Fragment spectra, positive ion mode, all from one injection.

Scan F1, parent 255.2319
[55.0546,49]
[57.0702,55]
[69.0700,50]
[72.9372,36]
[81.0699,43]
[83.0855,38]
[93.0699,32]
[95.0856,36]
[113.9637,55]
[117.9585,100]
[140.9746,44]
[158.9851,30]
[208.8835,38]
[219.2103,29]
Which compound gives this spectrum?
Neutral losses: 2 H2O to 219.2103. Fragments with one fitting formula: 95.0856 C7H11+, 83.0855 C6H11+, 81.0699 C6H9+, 69.0700 C5H9+, 57.0702 C4H9+, 55.0546 C4H7+. No formula scored well. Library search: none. Elutes at 6.5 min.

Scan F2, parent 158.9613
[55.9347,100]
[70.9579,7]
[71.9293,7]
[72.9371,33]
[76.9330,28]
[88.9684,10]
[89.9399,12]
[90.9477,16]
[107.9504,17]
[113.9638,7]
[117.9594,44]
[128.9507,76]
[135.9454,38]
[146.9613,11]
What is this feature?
Reads as inorganic or metal-containing ion. Confidence 0.80. Elutes at 6.5 min.

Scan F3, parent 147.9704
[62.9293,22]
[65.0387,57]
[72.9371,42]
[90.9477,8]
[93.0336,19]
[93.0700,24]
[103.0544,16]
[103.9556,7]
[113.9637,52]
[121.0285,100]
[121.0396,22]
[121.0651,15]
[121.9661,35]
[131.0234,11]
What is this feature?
Reads as inorganic or metal-containing ion. A better scan would help confirm this. Confidence 0.78. Elutes at 6.5 min.

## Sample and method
Species: Mus musculus
MS platform: Q Exactive
Run details: health: healthy; method: C8 reverse phase, positive mode, Q Exactive ddMS2; treatment: uninfected control; material: small intestine tissue; time: 12 days post infection; distance from anus: 10 cm; setting: ileum
Study: Mice GIMap Small-Intestine Positive
Accession: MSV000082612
